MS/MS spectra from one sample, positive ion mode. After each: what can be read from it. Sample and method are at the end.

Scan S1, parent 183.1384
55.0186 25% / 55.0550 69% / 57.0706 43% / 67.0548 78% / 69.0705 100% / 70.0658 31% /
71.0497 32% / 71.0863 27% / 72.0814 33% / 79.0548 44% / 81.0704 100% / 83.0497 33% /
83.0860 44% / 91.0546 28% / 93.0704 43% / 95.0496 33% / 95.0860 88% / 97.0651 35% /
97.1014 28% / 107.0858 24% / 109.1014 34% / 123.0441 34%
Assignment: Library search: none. No formula scored well. Small ions: 109.1014 C8H13+, 107.0858 C8H11+, 97.1014 C7H13+, 97.0651 C6H9O+, 95.0860 C7H11+, 95.0496 C6H7O+, 93.0704 C7H9+, 83.0860 C6H11+, 83.0497 C5H7O+, 81.0704 C6H9+, 79.0548 C6H7+, 71.0863 C5H11+, 71.0497 C4H7O+, 69.0705 C5H9+, 67.0548 C5H7+, 57.0706 C4H9+, 55.0550 C4H7+, 55.0186 C3H3O+. Retention time: 0.1 min.

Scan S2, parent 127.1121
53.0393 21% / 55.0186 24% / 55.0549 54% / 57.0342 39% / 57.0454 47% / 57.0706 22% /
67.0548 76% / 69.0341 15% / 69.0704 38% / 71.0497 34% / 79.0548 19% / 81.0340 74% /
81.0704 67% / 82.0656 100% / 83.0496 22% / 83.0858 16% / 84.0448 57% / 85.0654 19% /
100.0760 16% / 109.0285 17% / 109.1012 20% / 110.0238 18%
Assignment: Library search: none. No formula scored well. Neutral losses: H2O to 109.1012, C3H6 to 85.0654, C2H6O to 81.0704, C4H8 to 71.0497. Small ions: 109.1012 C8H13+, 85.0654 C5H9O+, 83.0858 C6H11+, 83.0496 C5H7O+, 82.0656 C5H8N+, 81.0704 C6H9+, 71.0497 C4H7O+, 69.0704 C5H9+, 69.0341 C4H5O+, 67.0548 C5H7+, 57.0706 C4H9+, 57.0454 C2H5N2+, 57.0342 C3H5O+, 55.0549 C4H7+, 55.0186 C3H3O+, 53.0393 C4H5+. Retention time: 0.2 min.

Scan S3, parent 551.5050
55.0550 15% [C4H7+] / 57.0706 90% [C4H9+] / 59.0401 4% / 67.0547 31% [C5H7+] / 69.0704 29% [C5H9+] / 71.0861 64% [C5H11+] /
75.1104 4% / 81.0702 30% [C6H9+] / 83.0858 25% [C6H11+] / 85.1015 33% [C6H13+] / 95.0858 57% [C7H11+] / 97.1015 10% [C7H13+] /
99.1161 4% / 109.1013 21% [C8H13+] / 116.1379 4% / 123.1170 5% [C9H15+] / 204.8796 4% / 239.2369 21% [C16H31O+] /
551.5024 100% [C35H67O4+ precursor]
Assignment: Tentative composition C35H67O4+. Retention time: 0.2 min.

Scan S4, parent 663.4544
57.0706 79% [C4H9+] / 80.9035 7% / 147.1423 5% / 251.0472 24% [C12H12O4P+] / 263.7615 6% / 274.0066 6% /
327.0777 100% [C18H16O4P+] / 328.0799 28% / 383.1393 76% / 384.1432 24% / 439.2028 75% [C26H32O4P+] / 440.2059 14% /
494.4249 8% / 495.2684 54% [C30H40O4P+] / 551.3281 69% [C34H48O4P+] / 552.3281 26% / 607.3938 55% [C38H56O4P+ (loss of C4H8)] / 608.3900 10%
Assignment: Likely Tris(2,4-di-tert-butylphenyl)phosphate, CC(C)(C)c1ccc(OP(=O)(Oc2ccc(C(C)(C)C)cc2C(C)(C)C)Oc2ccc(C(C)(C)C)cc2C(C)(C)C)c(C(C)(C)C)c1 or a close isomer (C42H63O4P, [M+H]+). Retention time: 0.2 min.
Candidates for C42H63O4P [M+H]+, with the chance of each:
Tris(2,4-di-tert-butylphenyl)phosphate, CC(C)(C)c1ccc(OP(=O)(Oc2ccc(C(C)(C)C)cc2C(C)(C)C)Oc2ccc(C(C)(C)C)cc2C(C)(C)C)c(C(C)(C)C)c1: 0.30
tris(3,5-ditert-butylphenyl) phosphate, CC(C)(C)c1cc(OP(=O)(Oc2cc(C(C)(C)C)cc(C(C)(C)C)c2)Oc2cc(C(C)(C)C)cc(C(C)(C)C)c2)cc(C(C)(C)C)c1: 0.05
tris[2-(2,4,4-trimethylpentan-2-yl)phenyl] phosphate, CC(C)(C)CC(C)(C)c1ccccc1OP(=O)(Oc1ccccc1C(C)(C)CC(C)(C)C)Oc1ccccc1C(C)(C)CC(C)(C)C: 0.05
none of these: 0.60

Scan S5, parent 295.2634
55.0549 61% [C4H7+] / 57.0706 43% [C4H9+] / 67.0548 63% [C5H7+] / 69.0704 100% [C5H9+] / 71.0861 26% [C5H11+] / 79.0546 29% [C6H7+] /
81.0704 95% [C6H9+] / 83.0859 70% [C6H11+] / 93.0701 45% [C7H9+] / 95.0859 81% [C7H11+] / 97.1015 54% [C7H13+] / 107.0857 34% [C8H11+] /
109.1013 44% [C8H13+] / 111.1170 20% [C8H15+] / 121.1012 38% [C9H13+] / 123.1168 19% [C9H15+] / 135.1169 34% [C10H15+] / 149.1323 23% [C11H17+] /
245.2258 38% [C18H29+ (loss of CH6O2)] / 247.2416 32% [C18H31+ (loss of CH4O2)] / 263.2364 37% [C18H31O+ (loss of CH4O)] / 265.2522 27% [C18H33O+ (loss of CH2O)]
Assignment: Tentatively the lipid FA 18:1;O methyl ester (C19H36O3, [M+H-H2O]+). Retention time: 0.2 min.

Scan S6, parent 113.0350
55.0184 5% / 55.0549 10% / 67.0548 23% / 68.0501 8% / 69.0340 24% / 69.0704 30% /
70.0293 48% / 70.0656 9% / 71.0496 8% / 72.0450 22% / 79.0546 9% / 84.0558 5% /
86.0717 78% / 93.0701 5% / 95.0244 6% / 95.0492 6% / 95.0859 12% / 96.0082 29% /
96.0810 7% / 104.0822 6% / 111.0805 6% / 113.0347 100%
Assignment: Ion formula C4H5N2O2+; adduct and structure open. Retention time: 0.2 min.

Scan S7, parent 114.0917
55.0549 12% [C4H7+ (loss of C2H5NO)] / 57.0341 8% [C3H5O+ (loss of C3H7N)] / 67.0548 25% [C5H7+ (loss of CH5NO)] / 68.0500 10% [C4H6N+ (loss of C2H6O)] / 69.0340 26% [C4H5O+ (loss of C2H7N)] / 69.0704 43% [C5H9+ (loss of CH3NO)] /
69.9890 10% / 70.0293 75% [C3H4NO+ (loss of C3H8)] / 70.0657 69% [C4H8N+ (loss of C2H4O)] / 71.0496 13% [C4H7O+ (loss of C2H5N)] / 72.0449 29% [C3H6NO+ (loss of C3H6)] / 79.0547 15% [C6H7+ (loss of H2O + NH3)] /
86.0717 96% / 95.0858 16% / 96.0083 40% / 96.0810 8% [C6H10N+ (loss of H2O)] / 97.0650 8% [C6H9O+ (loss of NH3)] / 114.0915 100% [C6H12NO+ precursor]
Assignment: Ion C6H12NO+, likely [M+H]+ of C6H11NO; structure open. Retention time: 0.2 min.

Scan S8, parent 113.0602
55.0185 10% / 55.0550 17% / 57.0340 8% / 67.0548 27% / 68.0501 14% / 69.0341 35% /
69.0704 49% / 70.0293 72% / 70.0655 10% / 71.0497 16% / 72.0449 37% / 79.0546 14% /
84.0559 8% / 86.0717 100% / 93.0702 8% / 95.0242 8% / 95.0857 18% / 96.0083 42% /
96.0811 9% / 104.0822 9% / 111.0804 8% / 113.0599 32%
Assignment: Tentative composition C6H9O2+. A better scan would help confirm this. Retention time: 0.2 min.

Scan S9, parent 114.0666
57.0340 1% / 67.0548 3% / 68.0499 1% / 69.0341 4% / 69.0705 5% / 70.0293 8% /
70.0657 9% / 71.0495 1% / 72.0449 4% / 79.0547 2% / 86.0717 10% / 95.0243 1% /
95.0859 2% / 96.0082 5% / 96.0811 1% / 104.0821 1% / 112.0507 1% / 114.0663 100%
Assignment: Ion C4H8N3O+, likely [M+H]+ of C4H7N3O; structure open. Retention time: 0.2 min.

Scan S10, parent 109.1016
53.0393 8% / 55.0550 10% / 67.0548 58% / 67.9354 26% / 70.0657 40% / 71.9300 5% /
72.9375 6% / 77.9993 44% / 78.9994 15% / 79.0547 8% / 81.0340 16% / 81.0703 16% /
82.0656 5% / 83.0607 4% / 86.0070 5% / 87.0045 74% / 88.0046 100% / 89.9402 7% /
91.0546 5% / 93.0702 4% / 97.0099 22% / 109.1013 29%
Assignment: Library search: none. No formula scored well. Neutral losses: C2H4 to 81.0703, C3H6 to 67.0548. Small ions: 81.0703 C6H9+, 79.0547 C6H7+, 67.0548 C5H7+, 55.0550 C4H7+, 53.0393 C4H5+. Retention time: 0.2 min.

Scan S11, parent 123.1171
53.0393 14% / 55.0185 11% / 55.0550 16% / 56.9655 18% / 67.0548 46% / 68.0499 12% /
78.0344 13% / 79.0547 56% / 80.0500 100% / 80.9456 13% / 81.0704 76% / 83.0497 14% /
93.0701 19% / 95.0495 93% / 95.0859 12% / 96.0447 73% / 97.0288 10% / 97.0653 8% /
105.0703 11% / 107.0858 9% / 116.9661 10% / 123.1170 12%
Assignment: Ion formula C9H15+; adduct and structure open. Retention time: 0.2 min.

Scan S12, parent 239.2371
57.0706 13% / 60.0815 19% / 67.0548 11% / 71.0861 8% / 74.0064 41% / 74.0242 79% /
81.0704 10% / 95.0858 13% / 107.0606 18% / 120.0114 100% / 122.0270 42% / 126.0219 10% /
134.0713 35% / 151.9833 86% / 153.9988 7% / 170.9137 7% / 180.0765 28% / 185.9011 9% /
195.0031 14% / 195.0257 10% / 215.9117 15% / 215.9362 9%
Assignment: Ion formula C16H31O+; adduct and structure open. A better scan would help confirm this. Much of the strong signal is not assigned to this ion. Retention time: 0.2 min.

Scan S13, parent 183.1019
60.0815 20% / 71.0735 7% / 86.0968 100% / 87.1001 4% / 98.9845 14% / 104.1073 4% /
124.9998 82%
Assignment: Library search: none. No formula scored well. Small ions: 60.0815 C3H10N+. Retention time: 0.2 min.

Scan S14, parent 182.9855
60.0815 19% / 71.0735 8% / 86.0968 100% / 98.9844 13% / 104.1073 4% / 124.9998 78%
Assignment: Likely iron adduct ion: FeC5H7N2O2+. A better scan would help confirm this. Retention time: 0.2 min.

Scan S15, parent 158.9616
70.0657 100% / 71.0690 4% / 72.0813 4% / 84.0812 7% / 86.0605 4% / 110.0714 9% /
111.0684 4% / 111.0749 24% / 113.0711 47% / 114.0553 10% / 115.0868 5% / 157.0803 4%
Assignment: Reads as inorganic or metal-containing ion. A better scan would help confirm this. Retention time: 0.2 min.

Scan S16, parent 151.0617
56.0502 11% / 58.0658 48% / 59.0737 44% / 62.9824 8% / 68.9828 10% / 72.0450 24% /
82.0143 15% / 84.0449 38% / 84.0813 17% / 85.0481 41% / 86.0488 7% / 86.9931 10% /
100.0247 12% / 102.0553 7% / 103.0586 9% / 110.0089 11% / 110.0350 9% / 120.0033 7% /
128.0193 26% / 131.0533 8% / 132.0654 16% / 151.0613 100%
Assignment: Tentative composition C6H7N4O+. A better scan would help confirm this. Much of the strong signal is not assigned to this ion. Retention time: 0.2 min.

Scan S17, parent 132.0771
87.0557 5% [C3H7N2O+ (loss of CH3NO)] / 90.0553 100% [C3H8NO2+ (loss of CH2N2)] / 91.0585 3% / 102.0916 28% / 132.0767 49% [C4H10N3O2+ precursor]
Assignment: Likely Creatine, CN(CC(=O)O)C(=N)N (C4H9N3O2, [M+H]+). Retention time: 0.3 min.
Candidates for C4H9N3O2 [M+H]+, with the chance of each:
Creatine, CN(CC(=O)O)C(=N)N: 0.83
none of these: 0.17

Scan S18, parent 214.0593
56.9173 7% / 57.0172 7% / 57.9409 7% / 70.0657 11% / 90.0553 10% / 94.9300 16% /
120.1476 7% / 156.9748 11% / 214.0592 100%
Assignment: Tentative composition C6H13KN3O3+. This ion alone may not settle the call. Retention time: 0.3 min.

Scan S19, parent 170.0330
95.0608 16% / 109.0763 5% / 124.0866 18% / 147.0250 3% / 151.0472 5% / 152.0218 100% [C4H7KN3O+ (loss of H2O)] /
152.0705 6% / 153.0255 3% / 170.0325 54% [C4H9KN3O2+ precursor]
Assignment: Likely Creatine, CN(CC(=O)O)C(=N)N (C4H9N3O2, [M+K]+). Class: Carboxylic acids and derivatives. This ion alone may not settle the call. Retention time: 0.3 min.

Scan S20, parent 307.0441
70.0655 2% / 72.0815 3% [C4H10N+] / 84.0811 12% [C5H10N+] / 104.1073 19% / 112.8959 2% / 129.1374 2% /
134.1176 2% / 158.9207 2% / 175.0016 57% [C5H4KN4O+] / 185.9599 22% / 187.9576 3% / 196.8777 4% /
248.1123 3% / 307.0432 100% [C10H12KN4O5+ precursor]
Assignment: Tentative composition C10H12KN4O5+. This ion alone may not settle the call. Retention time: 0.3 min.

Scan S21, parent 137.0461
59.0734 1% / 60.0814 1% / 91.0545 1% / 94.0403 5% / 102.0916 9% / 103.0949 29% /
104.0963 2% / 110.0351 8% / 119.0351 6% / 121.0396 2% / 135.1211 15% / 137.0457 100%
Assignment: Ion formula C5H5N4O+; adduct and structure open. Retention time: 0.3 min.

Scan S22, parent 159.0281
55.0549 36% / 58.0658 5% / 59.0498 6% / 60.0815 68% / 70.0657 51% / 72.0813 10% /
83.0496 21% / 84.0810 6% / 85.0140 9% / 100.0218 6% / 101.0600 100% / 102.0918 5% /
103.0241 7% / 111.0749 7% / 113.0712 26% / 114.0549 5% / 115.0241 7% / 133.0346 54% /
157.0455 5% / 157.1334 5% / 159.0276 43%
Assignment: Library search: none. No formula scored well. Small ions: 83.0496 C5H7O+, 59.0498 C3H7O+, 55.0549 C4H7+. Retention time: 0.3 min.

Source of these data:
Sample origin: Mus musculus
Acquired on: Q Exactive Plus
Preparation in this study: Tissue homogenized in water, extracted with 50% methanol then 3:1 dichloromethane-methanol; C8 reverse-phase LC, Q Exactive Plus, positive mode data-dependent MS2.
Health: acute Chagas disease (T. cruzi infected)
Intestine segment position: A
Time: 10 days of treatment
Treatment: benznidazole
Material: large intestine tissue
Project: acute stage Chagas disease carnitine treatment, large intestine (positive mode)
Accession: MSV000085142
